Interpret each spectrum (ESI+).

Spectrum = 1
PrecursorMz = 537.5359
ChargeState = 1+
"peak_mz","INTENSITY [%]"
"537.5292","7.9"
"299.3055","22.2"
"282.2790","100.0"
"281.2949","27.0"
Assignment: [M+H]+ of C34H68N2O2; probably N-[2-(hexadecanoylamino)ethyl]hexadecanamide, CCCCCCCCCCCCCCCC(=O)NCCNC(=O)CCCCCCCCCCCCCCC or a near isomer. RT 12.9 min.
Annotated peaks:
281.2949 C18H37N2+
282.2790 C18H36NO+
299.3055 C18H39N2O+
537.5292 C34H69N2O2+ precursor
Chance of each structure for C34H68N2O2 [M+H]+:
N-[2-(hexadecanoylamino)ethyl]hexadecanamide, CCCCCCCCCCCCCCCC(=O)NCCNC(=O)CCCCCCCCCCCCCCC, p=0.73
2-hexyl-N-[2-(2-hexyldecanoylamino)ethyl]decanamide, CCCCCCCCC(CCCCCC)C(=O)NCCNC(=O)C(CCCCCC)CCCCCCCC, p=0.04
other, p=0.23

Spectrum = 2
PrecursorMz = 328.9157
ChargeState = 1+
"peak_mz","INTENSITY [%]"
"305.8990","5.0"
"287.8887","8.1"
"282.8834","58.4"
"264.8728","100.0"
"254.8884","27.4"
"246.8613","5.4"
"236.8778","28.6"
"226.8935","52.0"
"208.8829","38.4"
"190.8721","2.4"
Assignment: Reads as inorganic or metal-containing ion. RT 13.8 min.

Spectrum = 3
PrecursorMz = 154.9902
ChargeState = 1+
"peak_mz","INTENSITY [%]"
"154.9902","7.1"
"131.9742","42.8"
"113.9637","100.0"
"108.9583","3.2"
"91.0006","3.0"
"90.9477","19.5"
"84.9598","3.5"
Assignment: Reads as inorganic or metal-containing ion. RT 13.8 min.

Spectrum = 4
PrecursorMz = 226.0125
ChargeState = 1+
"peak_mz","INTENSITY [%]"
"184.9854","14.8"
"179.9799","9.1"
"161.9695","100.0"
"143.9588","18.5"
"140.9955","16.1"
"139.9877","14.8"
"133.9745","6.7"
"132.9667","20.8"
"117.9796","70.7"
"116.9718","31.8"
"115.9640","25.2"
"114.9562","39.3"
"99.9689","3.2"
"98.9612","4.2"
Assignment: Reads as inorganic or metal-containing ion. RT 13.8 min.

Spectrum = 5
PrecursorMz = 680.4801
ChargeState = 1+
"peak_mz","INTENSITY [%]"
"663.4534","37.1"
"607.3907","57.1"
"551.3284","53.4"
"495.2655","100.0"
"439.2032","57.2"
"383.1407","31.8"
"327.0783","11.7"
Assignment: Likely Tris(2,4-di-tert-butylphenyl)phosphate, CC(C)(C)c1ccc(OP(=O)(Oc2ccc(C(C)(C)C)cc2C(C)(C)C)Oc2ccc(C(C)(C)C)cc2C(C)(C)C)c(C(C)(C)C)c1 (C42H63O4P, [M+NH4]+). Class: Organic phosphoric acids and derivatives. RT 11.8 min.
Annotated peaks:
327.0783 C18H16O4P+
383.1407 C22H24O4P+
439.2032 C26H32O4P+
495.2655 C30H40O4P+
551.3284 C34H48O4P+
607.3907 C38H56O4P+ (C4H11N lost)
663.4534 C42H64O4P+ (NH3 lost)
Chance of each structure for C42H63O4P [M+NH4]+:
Tris(2,4-di-tert-butylphenyl)phosphate, CC(C)(C)c1ccc(OP(=O)(Oc2ccc(C(C)(C)C)cc2C(C)(C)C)Oc2ccc(C(C)(C)C)cc2C(C)(C)C)c(C(C)(C)C)c1, p=0.84
other, p=0.16

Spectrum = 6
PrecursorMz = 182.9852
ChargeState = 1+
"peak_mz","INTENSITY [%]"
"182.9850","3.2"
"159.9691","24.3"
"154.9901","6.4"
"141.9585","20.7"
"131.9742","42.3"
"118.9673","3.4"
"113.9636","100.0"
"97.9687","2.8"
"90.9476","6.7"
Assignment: Reads as inorganic or metal-containing ion. RT 13.8 min.

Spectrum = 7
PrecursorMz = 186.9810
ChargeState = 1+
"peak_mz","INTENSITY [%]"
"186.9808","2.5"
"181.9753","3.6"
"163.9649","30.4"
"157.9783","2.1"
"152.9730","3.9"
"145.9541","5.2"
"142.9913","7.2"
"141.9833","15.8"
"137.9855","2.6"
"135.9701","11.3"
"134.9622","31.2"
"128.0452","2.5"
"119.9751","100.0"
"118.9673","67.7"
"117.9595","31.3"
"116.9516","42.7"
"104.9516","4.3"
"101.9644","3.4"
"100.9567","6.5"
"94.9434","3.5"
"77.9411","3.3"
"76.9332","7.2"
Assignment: Reads as inorganic or metal-containing ion. RT 13.7 min.

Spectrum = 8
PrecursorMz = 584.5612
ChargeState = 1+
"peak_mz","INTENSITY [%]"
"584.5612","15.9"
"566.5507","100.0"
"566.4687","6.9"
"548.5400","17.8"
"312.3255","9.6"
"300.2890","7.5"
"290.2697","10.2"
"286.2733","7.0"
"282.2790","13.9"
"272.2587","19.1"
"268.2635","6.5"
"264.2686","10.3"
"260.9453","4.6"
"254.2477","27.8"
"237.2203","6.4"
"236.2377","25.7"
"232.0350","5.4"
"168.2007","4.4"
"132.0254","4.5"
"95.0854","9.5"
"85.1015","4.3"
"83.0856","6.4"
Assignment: A weak lead: Cer 36:0;O3, C36H73NO4, [M+H]+. RT 12.1 min.
Annotated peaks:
83.0856 C6H11+
85.1015 C6H13+
95.0854 C7H11+
236.2377 C16H30N+
237.2203 C16H29O+
254.2477 C16H32NO+
264.2686 C18H34N+
268.2635 C17H34NO+
272.2587 C16H34NO2+
282.2790 C18H36NO+
286.2733 C17H36NO2+
290.2697 C16H36NO3+
300.2890 C18H38NO2+
312.3255 C20H42NO+
548.5400 C36H70NO2+ (2 H2O lost)
566.5507 C36H72NO3+ (H2O lost)
584.5612 C36H74NO4+ precursor

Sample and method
Organism or sample type: Tunicata
Instrument: 6545 Q-TOF LC/MS
Preparation in this study: Tunicate extracts, some SPE fractions, analysed on an Agilent 6545 Q-TOF LC/MS.
Study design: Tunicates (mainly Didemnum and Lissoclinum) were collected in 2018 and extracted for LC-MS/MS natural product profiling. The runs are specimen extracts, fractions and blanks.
Method: Agilent 6545 Q-TOF LC/MS
Material: tunicate
Title: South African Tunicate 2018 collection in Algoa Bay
